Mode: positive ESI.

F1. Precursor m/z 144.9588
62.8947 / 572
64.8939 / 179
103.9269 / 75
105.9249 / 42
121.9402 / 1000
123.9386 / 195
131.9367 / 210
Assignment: Likely inorganic or metal-containing ion. Confidence 0.80. RT = 7.9 min

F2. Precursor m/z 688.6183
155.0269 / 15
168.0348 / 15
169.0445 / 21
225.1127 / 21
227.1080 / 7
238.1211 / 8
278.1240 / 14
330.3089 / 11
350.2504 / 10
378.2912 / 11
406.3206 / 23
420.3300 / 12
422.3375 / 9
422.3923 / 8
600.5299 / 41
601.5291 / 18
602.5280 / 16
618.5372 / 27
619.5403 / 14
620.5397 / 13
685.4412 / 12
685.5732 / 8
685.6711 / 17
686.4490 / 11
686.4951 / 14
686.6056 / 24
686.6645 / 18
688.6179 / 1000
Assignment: Likely inorganic or metal-containing ion. A better scan would help confirm this. Confidence 0.78. RT = 7.4 min

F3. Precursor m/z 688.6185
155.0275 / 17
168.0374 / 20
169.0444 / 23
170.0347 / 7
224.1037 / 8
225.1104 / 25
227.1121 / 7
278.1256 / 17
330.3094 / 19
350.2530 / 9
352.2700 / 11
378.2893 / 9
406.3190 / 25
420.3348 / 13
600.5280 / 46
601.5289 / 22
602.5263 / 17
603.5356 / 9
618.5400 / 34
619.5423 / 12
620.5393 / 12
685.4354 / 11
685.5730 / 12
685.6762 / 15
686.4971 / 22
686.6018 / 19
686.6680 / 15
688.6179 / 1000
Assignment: Likely inorganic or metal-containing ion. A better scan would help confirm this. Confidence 0.78. RT = 7.3 min

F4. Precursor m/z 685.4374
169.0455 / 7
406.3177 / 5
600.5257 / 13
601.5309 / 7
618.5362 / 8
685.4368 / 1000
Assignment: The ion is C42H63NaO4P+. Another ion of the same compound would help confirm this. RT = 8.0 min

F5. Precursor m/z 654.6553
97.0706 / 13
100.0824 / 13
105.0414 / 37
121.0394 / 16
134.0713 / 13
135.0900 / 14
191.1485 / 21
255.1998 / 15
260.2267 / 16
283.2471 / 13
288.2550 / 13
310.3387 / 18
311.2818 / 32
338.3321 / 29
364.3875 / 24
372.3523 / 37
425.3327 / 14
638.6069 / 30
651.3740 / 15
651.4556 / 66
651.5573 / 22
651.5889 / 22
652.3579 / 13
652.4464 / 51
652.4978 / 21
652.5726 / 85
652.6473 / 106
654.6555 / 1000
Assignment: Small ions: 134.0713 C7H8N3+. RT = 6.9 min

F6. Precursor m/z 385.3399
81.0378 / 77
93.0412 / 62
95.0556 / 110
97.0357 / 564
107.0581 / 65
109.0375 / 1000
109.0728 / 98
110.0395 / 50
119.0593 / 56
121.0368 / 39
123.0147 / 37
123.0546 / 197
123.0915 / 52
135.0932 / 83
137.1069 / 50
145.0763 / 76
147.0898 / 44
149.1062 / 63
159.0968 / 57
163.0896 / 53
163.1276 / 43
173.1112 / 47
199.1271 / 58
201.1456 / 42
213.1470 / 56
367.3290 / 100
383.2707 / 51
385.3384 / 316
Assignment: Small ions: 145.0763 C9H9N2+, 123.0915 C7H11N2+. RT = 7.1 min

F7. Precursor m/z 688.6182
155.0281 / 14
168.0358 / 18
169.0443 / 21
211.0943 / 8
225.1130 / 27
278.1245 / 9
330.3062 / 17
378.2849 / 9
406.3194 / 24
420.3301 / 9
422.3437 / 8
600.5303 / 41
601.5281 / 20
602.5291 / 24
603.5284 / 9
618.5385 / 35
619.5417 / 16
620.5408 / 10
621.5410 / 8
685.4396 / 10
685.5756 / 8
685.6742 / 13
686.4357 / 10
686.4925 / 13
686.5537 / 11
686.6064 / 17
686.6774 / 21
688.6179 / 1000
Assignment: Likely inorganic or metal-containing ion. A better scan would help confirm this. Confidence 0.78. RT = 7.3 min

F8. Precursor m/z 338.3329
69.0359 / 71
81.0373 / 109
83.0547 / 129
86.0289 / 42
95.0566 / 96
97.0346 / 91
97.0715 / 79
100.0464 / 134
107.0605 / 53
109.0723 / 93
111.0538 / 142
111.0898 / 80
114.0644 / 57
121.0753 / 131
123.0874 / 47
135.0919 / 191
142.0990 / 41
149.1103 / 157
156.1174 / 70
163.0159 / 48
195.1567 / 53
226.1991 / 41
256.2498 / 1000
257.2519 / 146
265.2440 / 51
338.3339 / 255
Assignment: Small ions: 135.0919 C8H11N2+, 107.0605 C6H7N2+. RT = 6.9 min

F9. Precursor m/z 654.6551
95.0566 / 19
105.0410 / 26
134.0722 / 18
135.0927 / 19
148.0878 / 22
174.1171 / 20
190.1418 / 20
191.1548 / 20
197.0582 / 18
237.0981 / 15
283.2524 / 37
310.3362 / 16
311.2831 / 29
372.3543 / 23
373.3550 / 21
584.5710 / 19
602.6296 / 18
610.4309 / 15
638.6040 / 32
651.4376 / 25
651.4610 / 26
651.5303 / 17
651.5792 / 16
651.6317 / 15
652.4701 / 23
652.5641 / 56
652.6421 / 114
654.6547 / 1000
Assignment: Unassigned. RT = 6.9 min

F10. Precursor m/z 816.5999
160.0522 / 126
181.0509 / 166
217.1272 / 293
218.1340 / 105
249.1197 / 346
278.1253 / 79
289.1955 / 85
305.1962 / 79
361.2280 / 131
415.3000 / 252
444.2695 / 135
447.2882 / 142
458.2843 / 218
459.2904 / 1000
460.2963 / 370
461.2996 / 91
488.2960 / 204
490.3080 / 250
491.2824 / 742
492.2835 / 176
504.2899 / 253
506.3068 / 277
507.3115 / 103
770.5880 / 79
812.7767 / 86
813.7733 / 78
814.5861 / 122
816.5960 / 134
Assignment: Unknown. RT = 6.9 min

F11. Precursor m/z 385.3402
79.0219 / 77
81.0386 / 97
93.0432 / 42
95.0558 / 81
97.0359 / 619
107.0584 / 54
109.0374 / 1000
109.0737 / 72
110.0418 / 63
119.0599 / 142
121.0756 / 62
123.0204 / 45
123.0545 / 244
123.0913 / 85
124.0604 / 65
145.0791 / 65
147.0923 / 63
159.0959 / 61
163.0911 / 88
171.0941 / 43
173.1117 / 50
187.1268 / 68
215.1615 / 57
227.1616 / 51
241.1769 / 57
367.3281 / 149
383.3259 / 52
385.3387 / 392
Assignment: Mass differences fit H2O to 367.3281. Small ions: 123.0913 C7H11N2+, 121.0756 C7H9N2+, 119.0599 C7H7N2+. RT = 7.0 min

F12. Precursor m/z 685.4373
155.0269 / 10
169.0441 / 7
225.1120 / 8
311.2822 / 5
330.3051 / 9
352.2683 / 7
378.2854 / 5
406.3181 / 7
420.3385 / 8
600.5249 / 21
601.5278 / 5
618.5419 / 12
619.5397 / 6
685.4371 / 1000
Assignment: The ion is C42H63NaO4P+. Another ion of the same compound would help confirm this. RT = 8.0 min

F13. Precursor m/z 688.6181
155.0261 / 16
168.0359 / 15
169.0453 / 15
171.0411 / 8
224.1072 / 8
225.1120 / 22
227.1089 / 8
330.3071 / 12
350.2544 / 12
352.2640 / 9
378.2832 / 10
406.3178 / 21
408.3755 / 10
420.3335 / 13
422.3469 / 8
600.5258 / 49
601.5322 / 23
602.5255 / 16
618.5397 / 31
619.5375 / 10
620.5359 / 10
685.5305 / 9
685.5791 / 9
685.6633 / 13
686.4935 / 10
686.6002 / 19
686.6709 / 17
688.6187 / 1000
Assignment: Likely inorganic or metal-containing ion. A better scan would help confirm this. Confidence 0.78. RT = 7.3 min

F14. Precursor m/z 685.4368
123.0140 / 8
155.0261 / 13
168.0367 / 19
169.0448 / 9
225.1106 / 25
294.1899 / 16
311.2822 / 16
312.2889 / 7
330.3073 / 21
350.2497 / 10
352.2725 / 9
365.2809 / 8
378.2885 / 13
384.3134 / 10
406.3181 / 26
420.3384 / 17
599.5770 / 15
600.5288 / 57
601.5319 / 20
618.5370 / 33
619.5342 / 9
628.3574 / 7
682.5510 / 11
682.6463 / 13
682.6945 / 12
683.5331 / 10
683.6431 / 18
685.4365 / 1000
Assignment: The ion is C42H63NaO4P+. Another ion of the same compound would help confirm this. RT = 7.9 min

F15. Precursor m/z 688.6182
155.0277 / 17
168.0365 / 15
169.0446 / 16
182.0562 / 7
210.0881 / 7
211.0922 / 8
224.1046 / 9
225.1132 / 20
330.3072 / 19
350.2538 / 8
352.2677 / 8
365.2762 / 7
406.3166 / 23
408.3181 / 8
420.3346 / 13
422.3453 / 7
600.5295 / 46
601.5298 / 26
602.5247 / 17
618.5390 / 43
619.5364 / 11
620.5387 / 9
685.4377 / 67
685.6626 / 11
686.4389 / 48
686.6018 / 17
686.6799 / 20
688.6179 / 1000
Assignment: Likely inorganic or metal-containing ion. A better scan would help confirm this. Confidence 0.78. RT = 7.9 min

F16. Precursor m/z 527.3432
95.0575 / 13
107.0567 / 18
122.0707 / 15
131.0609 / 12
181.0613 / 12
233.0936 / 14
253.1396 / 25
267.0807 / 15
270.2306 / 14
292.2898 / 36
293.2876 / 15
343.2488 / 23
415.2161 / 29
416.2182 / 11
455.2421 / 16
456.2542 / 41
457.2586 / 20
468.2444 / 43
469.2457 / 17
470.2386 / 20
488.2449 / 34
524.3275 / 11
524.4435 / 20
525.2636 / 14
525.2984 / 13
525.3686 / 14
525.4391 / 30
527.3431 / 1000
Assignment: Small ions: 131.0609 C8H7N2+, 122.0707 C6H8N3+. RT = 7.4 min

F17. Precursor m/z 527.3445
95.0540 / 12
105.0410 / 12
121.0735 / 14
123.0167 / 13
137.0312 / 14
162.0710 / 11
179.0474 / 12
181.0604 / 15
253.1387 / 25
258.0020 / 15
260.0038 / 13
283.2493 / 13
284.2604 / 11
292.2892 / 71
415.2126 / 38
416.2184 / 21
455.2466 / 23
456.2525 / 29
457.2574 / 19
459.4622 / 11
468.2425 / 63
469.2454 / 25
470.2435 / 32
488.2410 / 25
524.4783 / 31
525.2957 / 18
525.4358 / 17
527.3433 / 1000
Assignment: Best ion formula, uncertain: C30H47N4O2S+. The call may need more than this one scan. RT = 7.4 min

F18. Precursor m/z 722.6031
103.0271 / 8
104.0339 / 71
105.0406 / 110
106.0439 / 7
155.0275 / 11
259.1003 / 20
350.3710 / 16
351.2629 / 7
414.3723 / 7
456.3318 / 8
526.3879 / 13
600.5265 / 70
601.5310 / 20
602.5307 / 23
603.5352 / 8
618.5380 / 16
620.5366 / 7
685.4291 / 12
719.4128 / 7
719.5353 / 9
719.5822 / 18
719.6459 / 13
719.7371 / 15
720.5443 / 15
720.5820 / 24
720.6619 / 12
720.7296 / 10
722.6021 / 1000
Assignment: Small ions: 104.0339 C3H6NO3+. RT = 7.7 min

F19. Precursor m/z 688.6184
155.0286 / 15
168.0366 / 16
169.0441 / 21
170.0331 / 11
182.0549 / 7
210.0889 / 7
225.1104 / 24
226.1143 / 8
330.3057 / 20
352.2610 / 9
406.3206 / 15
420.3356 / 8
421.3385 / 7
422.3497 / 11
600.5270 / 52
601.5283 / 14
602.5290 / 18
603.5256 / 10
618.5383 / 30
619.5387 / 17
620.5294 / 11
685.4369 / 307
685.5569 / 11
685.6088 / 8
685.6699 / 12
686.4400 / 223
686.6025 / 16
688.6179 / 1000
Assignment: Likely inorganic or metal-containing ion. A better scan would help confirm this. Confidence 0.78. RT = 7.9 min

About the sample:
Sample origin: Moorena bouillonii
MS platform: impact HD
Extract: dichloromethane-methanol (2:1)
Setting: Guam
Latitude and longitude as deposited: 13.45 N, 144.66 E
Material: cyanobacterial biomass
Shrimp association: nonshrimp
Title: Moorena bouillonii extracts
Accession: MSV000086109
